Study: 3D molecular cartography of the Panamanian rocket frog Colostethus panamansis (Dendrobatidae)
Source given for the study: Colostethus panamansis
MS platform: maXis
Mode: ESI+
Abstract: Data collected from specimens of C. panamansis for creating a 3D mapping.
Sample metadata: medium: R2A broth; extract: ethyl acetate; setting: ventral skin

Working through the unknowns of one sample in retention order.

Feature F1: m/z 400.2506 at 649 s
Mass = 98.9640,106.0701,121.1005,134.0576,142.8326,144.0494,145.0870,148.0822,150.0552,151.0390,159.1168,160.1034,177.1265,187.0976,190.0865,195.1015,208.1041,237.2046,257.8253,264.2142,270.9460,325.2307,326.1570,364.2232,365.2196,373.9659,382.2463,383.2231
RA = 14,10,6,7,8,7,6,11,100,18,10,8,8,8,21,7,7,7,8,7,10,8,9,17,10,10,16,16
ion = -,-,C9H13+,-,-,-,C7H13O3+,-,C8H8NO2+,C8H7O3+,C12H15+,-,C12H17O+,C9H15O4+,C11H12NO2+,C11H15O3+,-,-,-,-,-,-,-,C24H30NO2+,-,-,-,C24H31O4+
Interpretation: Ion formula probably C24H34NO4+. This scan alone may not settle the call. Confidence 0.78.
Possible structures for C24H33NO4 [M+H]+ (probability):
- CC(=CCCC(C)=CCc1cc(C(=O)O)ccc1N)CCC=C(C)CCC(=O)O (in silico) (0.12)
- not listed (0.88)

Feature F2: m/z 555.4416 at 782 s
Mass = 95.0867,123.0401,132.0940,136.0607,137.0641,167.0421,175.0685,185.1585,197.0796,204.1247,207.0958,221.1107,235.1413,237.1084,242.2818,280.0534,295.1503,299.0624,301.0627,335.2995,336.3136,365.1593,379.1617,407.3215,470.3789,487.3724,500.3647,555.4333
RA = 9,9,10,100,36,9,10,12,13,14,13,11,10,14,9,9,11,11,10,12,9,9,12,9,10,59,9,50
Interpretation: Small ions: 95.0867 C7H11+.

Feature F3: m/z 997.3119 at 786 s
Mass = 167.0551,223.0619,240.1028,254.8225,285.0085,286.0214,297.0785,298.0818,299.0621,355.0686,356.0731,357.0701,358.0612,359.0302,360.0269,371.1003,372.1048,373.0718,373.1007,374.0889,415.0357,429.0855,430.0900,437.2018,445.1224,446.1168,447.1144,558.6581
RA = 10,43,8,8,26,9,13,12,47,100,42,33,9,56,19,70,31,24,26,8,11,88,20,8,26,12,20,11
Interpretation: Likely siloxane background ion. Confidence 0.95.

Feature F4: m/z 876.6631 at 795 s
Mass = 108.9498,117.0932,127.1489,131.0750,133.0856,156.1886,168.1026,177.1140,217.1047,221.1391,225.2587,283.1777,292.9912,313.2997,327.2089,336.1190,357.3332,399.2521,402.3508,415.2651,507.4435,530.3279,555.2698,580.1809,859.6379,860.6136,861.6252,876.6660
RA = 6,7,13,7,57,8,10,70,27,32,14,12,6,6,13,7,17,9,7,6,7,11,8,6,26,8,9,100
ion = -,-,C9H19+,-,C6H13O3+,-,C9H14NO2+,C8H17O4+,C10H17O5+,C10H21O5+,C16H33+,-,-,-,C25H27+,-,C22H45O3+,C25H35O4+,-,-,-,-,-,-,C44H91O15+,-,-,C44H94NO15+ (precursor)
Interpretation: Ion formula probably C44H94NO15+. Confidence 0.58.
Possible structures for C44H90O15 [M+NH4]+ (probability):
- CCCCCCCCCCCCCCCCOCCOCCOCCOCCOCCOCCOCCOCCOCCOCCOCCOCCOCCOCCO (0.20)
- not listed (0.80)

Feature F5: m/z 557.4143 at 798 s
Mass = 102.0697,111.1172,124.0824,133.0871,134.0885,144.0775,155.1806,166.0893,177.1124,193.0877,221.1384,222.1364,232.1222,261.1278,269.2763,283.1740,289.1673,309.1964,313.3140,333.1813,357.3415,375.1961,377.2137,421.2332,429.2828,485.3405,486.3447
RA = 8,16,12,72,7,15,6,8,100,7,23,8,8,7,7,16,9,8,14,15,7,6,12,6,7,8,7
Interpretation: Small ions: 155.1806 C11H23+, 111.1172 C8H15+.

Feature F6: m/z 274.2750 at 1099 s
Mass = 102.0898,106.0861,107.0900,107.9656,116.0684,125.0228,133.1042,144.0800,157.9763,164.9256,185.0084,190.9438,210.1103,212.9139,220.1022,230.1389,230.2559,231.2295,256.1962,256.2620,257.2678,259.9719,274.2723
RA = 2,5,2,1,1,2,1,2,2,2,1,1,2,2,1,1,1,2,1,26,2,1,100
ion = C5H12NO+,C4H12NO2+,-,-,-,-,-,-,-,-,-,-,-,-,-,-,-,C14H31O2+,-,C16H34NO+,-,-,C16H36NO2+ (precursor)
Interpretation: C16H36NO2+; most likely C16H35NO2 as [M+H]+. No structure assigned. Confidence 0.88.

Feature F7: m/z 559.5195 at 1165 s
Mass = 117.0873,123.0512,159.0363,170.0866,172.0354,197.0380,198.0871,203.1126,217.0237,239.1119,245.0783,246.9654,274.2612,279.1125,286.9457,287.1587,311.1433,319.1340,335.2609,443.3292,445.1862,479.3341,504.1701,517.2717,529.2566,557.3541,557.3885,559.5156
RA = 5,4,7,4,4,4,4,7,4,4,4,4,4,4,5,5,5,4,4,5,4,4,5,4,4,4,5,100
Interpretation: Ion formula probably C34H68N2NaO2+. This ion alone may not settle the call.

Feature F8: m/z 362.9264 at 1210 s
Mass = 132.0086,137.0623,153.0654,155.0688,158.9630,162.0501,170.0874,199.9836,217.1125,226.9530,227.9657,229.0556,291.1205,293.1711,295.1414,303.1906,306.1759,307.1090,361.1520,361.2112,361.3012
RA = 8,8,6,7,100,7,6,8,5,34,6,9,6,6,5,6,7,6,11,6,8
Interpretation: Reads as salt cluster ion (C5HO6F6Na4+). This scan alone may not settle the call. Confidence 0.94.
